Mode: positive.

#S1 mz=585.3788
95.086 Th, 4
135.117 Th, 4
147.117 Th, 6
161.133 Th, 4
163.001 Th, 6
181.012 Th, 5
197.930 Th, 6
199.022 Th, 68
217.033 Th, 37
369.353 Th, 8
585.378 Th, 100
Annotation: [M+Na]+ of C33H54O7; a weak lead is Cholesterol glucosiduronate, CC(C)CCCC(C)C1CCC2C3CC=C4CC(OC5OC(C(=O)O)C(O)C(O)C5O)CCC4(C)C3CCC12C or something close to it. Class: Steroids and steroid derivatives. Retention 198 s.
Possible structures for C33H54O7 [M+Na]+ (probability): Cholesterol glucosiduronate, CC(C)CCCC(C)C1CCC2C3CC=C4CC(OC5OC(C(=O)O)C(O)C(O)C5O)CCC4(C)C3CCC12C: 53%; other: 47%
Annotated peaks: 95.086 C7H11+; 135.117 C10H15+; 147.117 C11H15+; 161.133 C12H17+; 163.001 C6H4NaO4+; 181.012 C6H6NaO5+; 199.022 C6H8NaO6+; 217.033 C6H10NaO7+; 369.353 C27H45+; 585.378 C33H54NaO7+ precursor

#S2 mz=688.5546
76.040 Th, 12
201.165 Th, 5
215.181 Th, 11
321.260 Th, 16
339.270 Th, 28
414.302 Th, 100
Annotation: [M+H]+ of C42H73NO6; a weak lead is CCCCCCCCCCCCCCCC(=O)OC1CCC2(C)C(CCC3C2CC(O)C2(C)C(C(C)CCC(=O)NCC(=O)O)CCC32)C1 or something close to it. Class: Steroids and steroid derivatives. Retention 271 s.
Possible structures for C42H73NO6 [M+H]+ (probability): CCCCCCCCCCCCCCCC(=O)OC1CCC2(C)C(CCC3C2CC(O)C2(C)C(C(C)CCC(=O)NCC(=O)O)CCC32)C1: 56%; CCCCCCCCCCCCCCCC(=O)OC1CC2C(CCC3CC(O)CCC32C)C2CCC(C(C)CCC(=O)NCC(=O)O)C12C (in silico): 3%; other: 41%
Annotated peaks: 76.040 C2H6NO2+; 201.165 C15H21+; 339.270 C24H35O+; 414.302 C26H40NO3+

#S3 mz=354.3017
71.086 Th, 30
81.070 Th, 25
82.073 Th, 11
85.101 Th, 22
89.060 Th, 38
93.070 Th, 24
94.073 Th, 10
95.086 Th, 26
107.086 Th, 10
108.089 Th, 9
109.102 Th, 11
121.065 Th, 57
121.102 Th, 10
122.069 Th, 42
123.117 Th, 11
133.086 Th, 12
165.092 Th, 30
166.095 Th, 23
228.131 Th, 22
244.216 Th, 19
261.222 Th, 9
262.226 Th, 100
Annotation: Tentative composition C21H40NO3+. Retention 103 s.
Annotated peaks: 71.086 C5H11+; 81.070 C6H9+; 85.101 C6H13+; 93.070 C7H9+; 95.086 C7H11+; 107.086 C8H11+; 109.102 C8H13+; 121.065 C8H9O+; 121.102 C9H13+; 123.117 C9H15+; 165.092 C10H13O2+; 261.222 C18H29O+

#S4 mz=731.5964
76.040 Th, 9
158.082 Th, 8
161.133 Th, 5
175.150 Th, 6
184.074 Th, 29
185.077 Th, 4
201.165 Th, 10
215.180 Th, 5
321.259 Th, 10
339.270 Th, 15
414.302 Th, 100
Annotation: Ion C44H79N2O6+, likely [M+NH4]+ of C44H75NO6; structure open. Class: Steroids and steroid derivatives. Retention 268 s.
Possible structures for C44H75NO6 [M+NH4]+ (probability): CCCCCCCCC=CCCCCCCCC(=O)OC1CCC2(C)C(C1)CC(O)C1C2CCC2(C)C(C(C)CCC(=O)NCC(=O)O)CCC12 (in silico): 11%; CCCCCCCCC=CCCCCCCCC(=O)OC1CCC2(C)C(CCC3C2CC(O)C2(C)C(C(C)CCC(=O)NCC(=O)O)CCC32)C1 (in silico): 7%; other: 82%
Annotated peaks: 76.040 C2H6NO2+; 158.082 C7H12NO3+; 161.133 C12H17+; 175.150 C13H19+; 184.074 C9H12O4+•; 201.165 C15H21+; 215.180 C16H23+; 321.259 C24H33+; 339.270 C24H35O+; 414.302 C26H40NO3+

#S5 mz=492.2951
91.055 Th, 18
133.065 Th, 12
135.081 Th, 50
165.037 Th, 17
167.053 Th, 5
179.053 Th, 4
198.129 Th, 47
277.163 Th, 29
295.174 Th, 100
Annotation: Tentative composition C31H42NO2S+. Retention 164 s.
Annotated peaks: 91.055 C7H7+; 133.065 C9H9O+; 135.081 C9H11O+; 165.037 C9H9OS+; 167.053 C9H11OS+; 179.053 C10H11OS+; 198.129 C14H16N+; 277.163 C17H25OS+; 295.174 C17H27O2S+

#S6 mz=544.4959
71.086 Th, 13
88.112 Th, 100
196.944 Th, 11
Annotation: Tentative composition C32H66NO5+. This scan alone may not settle the call. Retention 261 s.
Annotated peaks: 71.086 C5H11+; 88.112 C5H14N+

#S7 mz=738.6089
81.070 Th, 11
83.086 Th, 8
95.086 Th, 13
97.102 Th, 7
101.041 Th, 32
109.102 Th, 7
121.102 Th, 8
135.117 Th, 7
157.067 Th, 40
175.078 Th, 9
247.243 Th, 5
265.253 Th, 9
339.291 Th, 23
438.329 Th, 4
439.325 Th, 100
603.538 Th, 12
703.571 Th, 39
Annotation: Mass differences fit H2O + NH3 to 703.571. Small ions: 135.117 C10H15+, 121.102 C9H13+, 109.102 C8H13+, 97.102 C7H13+, 95.086 C7H11+, 83.086 C6H11+, 81.070 C6H9+. No formula scored well. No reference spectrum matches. Retention 172 s.

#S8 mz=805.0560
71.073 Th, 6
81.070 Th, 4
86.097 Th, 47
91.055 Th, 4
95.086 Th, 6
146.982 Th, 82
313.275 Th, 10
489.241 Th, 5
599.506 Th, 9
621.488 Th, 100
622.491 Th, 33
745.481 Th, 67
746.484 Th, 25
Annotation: Small ions: 95.086 C7H11+, 86.097 C5H12N+. No formula scored well. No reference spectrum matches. Retention 301 s.

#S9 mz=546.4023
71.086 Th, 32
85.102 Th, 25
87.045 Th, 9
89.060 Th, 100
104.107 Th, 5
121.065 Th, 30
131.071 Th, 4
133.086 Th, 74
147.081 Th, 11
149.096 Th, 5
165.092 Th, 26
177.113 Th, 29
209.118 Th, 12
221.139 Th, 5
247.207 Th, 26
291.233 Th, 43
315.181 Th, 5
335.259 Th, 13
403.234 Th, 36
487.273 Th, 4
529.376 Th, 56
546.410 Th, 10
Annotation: [M+NH4]+ of C29H52O8; a weak lead is CCCCCCCCCc1ccc(OCCOCCOCCOCCOCCOCCOCCO)cc1 or something close to it. Class: Benzene and substituted derivatives. Retention 98 s.
Possible structures for C29H52O8 [M+NH4]+ (probability): CCCCCCCCCc1ccc(OCCOCCOCCOCCOCCOCCOCCO)cc1: 22%; CCCCCCC(C)(C)c1ccc(OCCOCCOCCOCCOCCOCCOCCO)cc1: 18%; other: 60%
Annotated peaks: 71.086 C5H11+; 85.102 C6H13+; 87.045 C4H7O2+; 121.065 C8H9O+; 131.071 C6H11O3+; 147.081 C10H11O+; 149.096 C10H13O+; 165.092 C10H13O2+; 209.118 C12H17O3+; 247.207 C17H27O+; 291.233 C19H31O2+; 315.181 C16H27O6+; 403.234 C20H35O8+; 529.376 C29H53O8+

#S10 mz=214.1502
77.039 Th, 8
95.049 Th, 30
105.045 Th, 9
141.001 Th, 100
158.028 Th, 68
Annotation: No formula scored well. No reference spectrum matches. Retention 238 s.

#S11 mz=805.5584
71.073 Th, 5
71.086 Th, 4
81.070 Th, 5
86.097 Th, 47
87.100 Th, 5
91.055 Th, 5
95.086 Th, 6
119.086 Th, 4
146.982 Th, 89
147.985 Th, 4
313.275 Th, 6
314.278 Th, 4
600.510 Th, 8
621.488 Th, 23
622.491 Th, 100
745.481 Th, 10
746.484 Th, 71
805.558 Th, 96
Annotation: A weak lead: PC 36:4, C44H80NO8P, [M+Na]+. What was isolated is the M+1 isotope of that ion. Retention 302 s.

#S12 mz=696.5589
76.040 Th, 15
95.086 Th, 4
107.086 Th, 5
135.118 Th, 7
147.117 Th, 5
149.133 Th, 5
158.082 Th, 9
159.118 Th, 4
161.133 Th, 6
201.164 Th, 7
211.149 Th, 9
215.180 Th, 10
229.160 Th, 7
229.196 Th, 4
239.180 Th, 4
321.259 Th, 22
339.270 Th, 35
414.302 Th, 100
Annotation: Tentative composition C44H74NO5+. Retention 275 s.
Annotated peaks: 76.040 C2H6NO2+; 95.086 C7H11+; 107.086 C8H11+; 135.118 C10H15+; 147.117 C11H15+; 149.133 C11H17+; 158.082 C7H12NO3+; 159.118 C12H15+; 161.133 C12H17+; 201.164 C15H21+; 211.149 C16H19+; 215.180 C16H23+; 229.160 C16H21O+; 229.196 C17H25+; 239.180 C18H23+; 321.259 C24H33+; 339.270 C24H35O+; 414.302 C26H40NO3+

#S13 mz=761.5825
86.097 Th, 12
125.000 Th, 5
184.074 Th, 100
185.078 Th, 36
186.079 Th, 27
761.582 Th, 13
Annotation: Tentative composition C41H82N2O8P+. This ion alone may not settle the call. Retention 310 s.
Annotated peaks: 86.097 C5H12N+; 125.000 C2H6O4P+; 184.074 C5H15NO4P+; 761.582 C41H82N2O8P+ precursor

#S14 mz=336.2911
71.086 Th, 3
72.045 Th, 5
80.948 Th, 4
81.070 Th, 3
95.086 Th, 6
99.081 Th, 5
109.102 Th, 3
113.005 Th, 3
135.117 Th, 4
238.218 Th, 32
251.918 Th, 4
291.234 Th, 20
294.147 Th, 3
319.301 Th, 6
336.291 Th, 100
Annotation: Tentative composition C21H38NO2+. This spectrum alone may not be enough to confirm it. Retention 157 s.
Possible structures for C21H38NO2 [M]+ (probability): C[N+](C)(CCCCCCCCCCC(O)CO)Cc1ccccc1 (in silico): 11%; other: 89%
Annotated peaks: 71.086 C5H11+; 72.045 C3H6NO+; 81.070 C6H9+; 95.086 C7H11+; 99.081 C6H11O+; 109.102 C8H13+; 135.117 C10H15+; 238.218 C15H28NO+; 291.234 C19H31O2+; 336.291 C21H38NO2+ precursor

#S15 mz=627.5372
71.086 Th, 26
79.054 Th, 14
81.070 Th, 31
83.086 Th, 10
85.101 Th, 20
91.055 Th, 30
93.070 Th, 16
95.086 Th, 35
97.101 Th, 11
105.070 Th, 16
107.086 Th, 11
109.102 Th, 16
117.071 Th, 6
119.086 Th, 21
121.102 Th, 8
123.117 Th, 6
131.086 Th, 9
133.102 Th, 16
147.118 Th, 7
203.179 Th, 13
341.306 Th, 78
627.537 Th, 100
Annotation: Tentative composition C41H71O4+. Retention 295 s.
Annotated peaks: 71.086 C5H11+; 79.054 C6H7+; 81.070 C6H9+; 83.086 C6H11+; 85.101 C6H13+; 91.055 C7H7+; 93.070 C7H9+; 95.086 C7H11+; 97.101 C7H13+; 105.070 C8H9+; 107.086 C8H11+; 109.102 C8H13+; 117.071 C9H9+; 119.086 C9H11+; 121.102 C9H13+; 123.117 C9H15+; 131.086 C10H11+; 133.102 C10H13+; 147.118 C11H15+; 203.179 C15H23+; 341.306 C21H41O3+; 627.537 C41H71O4+ precursor

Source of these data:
Sample origin: Homo sapiens
Mass spectrometer: Thermo Q Exactive Plus Orbitrap
Preparation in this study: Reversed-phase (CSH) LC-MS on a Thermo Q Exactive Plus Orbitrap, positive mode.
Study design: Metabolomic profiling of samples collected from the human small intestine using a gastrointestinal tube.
Study: ST001794 GI tube dataset CSHpos
Accession: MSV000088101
